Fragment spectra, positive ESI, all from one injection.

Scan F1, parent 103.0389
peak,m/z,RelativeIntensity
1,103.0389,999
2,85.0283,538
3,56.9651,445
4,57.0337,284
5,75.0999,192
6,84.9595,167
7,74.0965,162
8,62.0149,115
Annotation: Mass differences fit H2O to 85.0283, CH2O2 to 57.0337. Peaks explained: 85.0283 C4H5O2+, 57.0337 C3H5O+. Likely formula C4H6O3 ([M+H]+, ion C4H7O3+). RT 12.3 min.

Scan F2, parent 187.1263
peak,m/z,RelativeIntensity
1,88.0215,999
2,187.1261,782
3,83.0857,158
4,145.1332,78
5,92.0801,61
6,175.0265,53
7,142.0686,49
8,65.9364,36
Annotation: Fragment formulas: 142.0686 C7H12NS+, 88.0215 C3H6NS+, 83.0857 C6H11+. Likely 3-cyclohexyl-1,1-dimethylthiourea, CN(C)C(=S)NC1CCCCC1 (C9H18N2S, [M+H]+). Confidence 0.75. RT 12.3 min.
Ranked candidates for C9H18N2S [M+H]+: 0.75 3-cyclohexyl-1,1-dimethylthiourea, CN(C)C(=S)NC1CCCCC1; 0.25 not listed

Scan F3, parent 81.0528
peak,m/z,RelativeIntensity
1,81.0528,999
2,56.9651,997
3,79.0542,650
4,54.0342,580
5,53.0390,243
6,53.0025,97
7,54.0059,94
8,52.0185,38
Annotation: No confident formula. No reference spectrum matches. RT 12.3 min.

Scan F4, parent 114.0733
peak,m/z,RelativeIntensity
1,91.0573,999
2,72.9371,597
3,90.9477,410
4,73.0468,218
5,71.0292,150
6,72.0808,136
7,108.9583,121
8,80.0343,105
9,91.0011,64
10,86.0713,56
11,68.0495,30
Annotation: No confident formula. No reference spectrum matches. RT 12.3 min.

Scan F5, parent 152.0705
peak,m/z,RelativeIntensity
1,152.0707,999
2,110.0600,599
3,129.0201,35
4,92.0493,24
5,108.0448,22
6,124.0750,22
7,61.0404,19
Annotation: Mass differences fit C2H2O to 110.0600. Likely Acetaminophen, CC(=O)Nc1ccc(O)cc1 (C8H9NO2, [M+H]+). Confidence 0.70. RT 12.3 min.
Ranked candidates for C8H9NO2 [M+H]+: 0.70 Acetaminophen, CC(=O)Nc1ccc(O)cc1; 0.30 not listed

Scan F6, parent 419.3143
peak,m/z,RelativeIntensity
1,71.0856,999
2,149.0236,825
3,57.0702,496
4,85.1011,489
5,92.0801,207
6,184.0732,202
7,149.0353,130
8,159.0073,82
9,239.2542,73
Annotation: Likely formula C26H42O4 ([M+H]+, ion C26H43O4+). Confidence 0.95. RT 12.3 min.
Ranked candidates for C26H42O4 [M+H]+: 0.30 Diisononyl phthalate, CC(C)CCCCCCOC(=O)c1ccccc1C(=O)OCCCCCCC(C)C; 0.05 Bis(3,5,5-trimethylhexyl) phthalate, CC(CCOC(=O)c1ccccc1C(=O)OCCC(C)CC(C)(C)C)CC(C)(C)C; 0.03 bis(2,4-dimethylheptyl) benzene-1,2-dicarboxylate, CCCC(C)CC(C)COC(=O)c1ccccc1C(=O)OCC(C)CC(C)CCC; 0.62 not listed

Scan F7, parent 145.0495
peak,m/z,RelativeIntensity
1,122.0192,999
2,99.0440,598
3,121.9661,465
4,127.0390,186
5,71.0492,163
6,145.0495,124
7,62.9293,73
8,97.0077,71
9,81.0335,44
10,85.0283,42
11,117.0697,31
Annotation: Mass differences fit H2O to 127.0390, CH2O2 to 99.0440, C2H2O3 to 71.0492. Peaks explained: 127.0390 C6H7O3+, 99.0440 C5H7O2+, 81.0335 C5H5O+, 71.0492 C4H7O+. The ion is C6H9O4+. May be an in-source fragment. Much of the strong signal is not assigned to this ion. RT 12.4 min.

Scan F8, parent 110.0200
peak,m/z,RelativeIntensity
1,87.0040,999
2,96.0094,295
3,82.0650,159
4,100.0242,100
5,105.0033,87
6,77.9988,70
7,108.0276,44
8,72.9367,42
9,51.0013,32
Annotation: Probably not a sample metabolite as such: magnesium adduct ion, MgC2H4N3O+. Confidence 0.92. RT 12.4 min.

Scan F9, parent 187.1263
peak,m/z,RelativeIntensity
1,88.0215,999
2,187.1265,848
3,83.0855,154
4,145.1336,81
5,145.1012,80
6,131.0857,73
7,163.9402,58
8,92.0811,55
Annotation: Fragment formulas: 88.0215 C3H6NS+, 83.0855 C6H11+. Likely 3-cyclohexyl-1,1-dimethylthiourea, CN(C)C(=S)NC1CCCCC1 (C9H18N2S, [M+H]+). Confidence 0.74. RT 12.4 min.
Ranked candidates for C9H18N2S [M+H]+: 0.74 3-cyclohexyl-1,1-dimethylthiourea, CN(C)C(=S)NC1CCCCC1; 0.26 not listed

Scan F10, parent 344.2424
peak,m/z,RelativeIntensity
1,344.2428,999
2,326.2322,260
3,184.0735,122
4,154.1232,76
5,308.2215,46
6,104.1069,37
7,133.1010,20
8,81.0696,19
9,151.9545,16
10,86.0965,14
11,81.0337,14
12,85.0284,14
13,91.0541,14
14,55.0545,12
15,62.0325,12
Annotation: Mass differences fit H2O to 326.2322, 2 H2O to 308.2215. Fragments with one fitting formula: 133.1010 C10H13+, 104.1069 C5H14NO+, 91.0541 C7H7+, 86.0965 C5H12N+, 85.0284 C4H5O2+, 81.0696 C6H9+, 81.0337 C5H5O+. No confident formula. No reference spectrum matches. RT 12.4 min.

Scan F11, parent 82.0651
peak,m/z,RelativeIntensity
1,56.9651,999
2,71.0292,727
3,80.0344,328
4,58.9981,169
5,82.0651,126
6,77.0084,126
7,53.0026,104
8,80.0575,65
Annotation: The ion is C5H8N+. This ion alone may not settle the call. Much of the strong signal is not assigned to this ion. RT 12.4 min.

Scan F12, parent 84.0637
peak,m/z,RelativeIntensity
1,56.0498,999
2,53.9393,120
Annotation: Best ion formula, uncertain: C4H7N2+. The selected precursor is its M+1 isotope peak. Confidence 0.82. RT 12.4 min.

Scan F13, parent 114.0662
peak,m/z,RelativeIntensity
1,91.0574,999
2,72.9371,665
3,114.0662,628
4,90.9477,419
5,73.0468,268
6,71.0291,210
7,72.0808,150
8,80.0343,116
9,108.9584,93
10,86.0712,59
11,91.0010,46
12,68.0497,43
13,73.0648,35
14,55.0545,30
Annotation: Best ion formula, uncertain: C4H8N3O+. The call may need more than this one scan. Much of the strong signal is not assigned to this ion. RT 12.4 min.

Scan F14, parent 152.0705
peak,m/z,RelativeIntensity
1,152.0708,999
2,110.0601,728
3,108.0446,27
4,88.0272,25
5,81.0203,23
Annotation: Mass differences fit C2H2O to 110.0601. Likely formula C8H9NO2 ([M+H]+, ion C8H10NO2+). Confidence 0.89. RT 12.4 min.
Ranked candidates for C8H9NO2 [M+H]+: 0.27 Acetaminophen, CC(=O)Nc1ccc(O)cc1; 0.73 not listed

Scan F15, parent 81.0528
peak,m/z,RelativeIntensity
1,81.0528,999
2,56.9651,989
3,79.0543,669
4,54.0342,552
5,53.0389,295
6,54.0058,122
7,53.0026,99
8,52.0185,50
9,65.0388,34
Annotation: No confident formula. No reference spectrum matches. RT 12.4 min.

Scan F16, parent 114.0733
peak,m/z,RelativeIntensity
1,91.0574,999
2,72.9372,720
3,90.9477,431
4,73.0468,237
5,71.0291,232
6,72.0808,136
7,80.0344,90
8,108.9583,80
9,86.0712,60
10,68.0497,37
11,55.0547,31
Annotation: No confident formula. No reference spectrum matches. RT 12.4 min.

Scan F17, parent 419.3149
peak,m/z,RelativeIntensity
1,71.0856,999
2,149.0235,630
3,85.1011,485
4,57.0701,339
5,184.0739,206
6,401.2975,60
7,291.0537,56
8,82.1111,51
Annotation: Main product ions: 149.0235 C8H5O3+, 85.1011 C6H13+, 71.0856 C5H11+, 57.0701 C4H9+. Likely formula C26H42O4 ([M+H]+, ion C26H43O4+). Class: Benzene and substituted derivatives. Confidence 0.96. RT 12.4 min.
Ranked candidates for C26H42O4 [M+H]+: 0.30 Diisononyl phthalate, CC(C)CCCCCCOC(=O)c1ccccc1C(=O)OCCCCCCC(C)C; 0.05 Bis(3,5,5-trimethylhexyl) phthalate, CC(CCOC(=O)c1ccccc1C(=O)OCCC(C)CC(C)(C)C)CC(C)(C)C; 0.03 bis(2,4-dimethylheptyl) benzene-1,2-dicarboxylate, CCCC(C)CC(C)COC(=O)c1ccccc1C(=O)OCC(C)CC(C)CCC; 0.62 not listed

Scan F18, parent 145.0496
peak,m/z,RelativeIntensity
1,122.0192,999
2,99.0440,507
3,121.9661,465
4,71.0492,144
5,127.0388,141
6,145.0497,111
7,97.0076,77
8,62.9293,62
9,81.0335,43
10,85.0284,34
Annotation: Mass differences fit H2O to 127.0388, CH2O2 to 99.0440, C2H2O3 to 71.0492. Peaks explained: 99.0440 C5H7O2+, 71.0492 C4H7O+. The ion is C6H9O4+. May be an in-source fragment. Much of the strong signal is not assigned to this ion. RT 12.5 min.

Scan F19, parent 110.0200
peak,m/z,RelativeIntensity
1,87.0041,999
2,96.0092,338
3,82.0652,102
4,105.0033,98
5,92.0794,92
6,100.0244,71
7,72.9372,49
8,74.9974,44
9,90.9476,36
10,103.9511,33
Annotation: Probably not a sample metabolite as such: magnesium adduct ion, MgC2H4N3O+. Confidence 0.92. RT 12.5 min.

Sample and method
Organism or sample type: Homo sapiens
This injection: method: LC-MS/MS positive, data-dependent MS2 setting IE1; material: serum
Title: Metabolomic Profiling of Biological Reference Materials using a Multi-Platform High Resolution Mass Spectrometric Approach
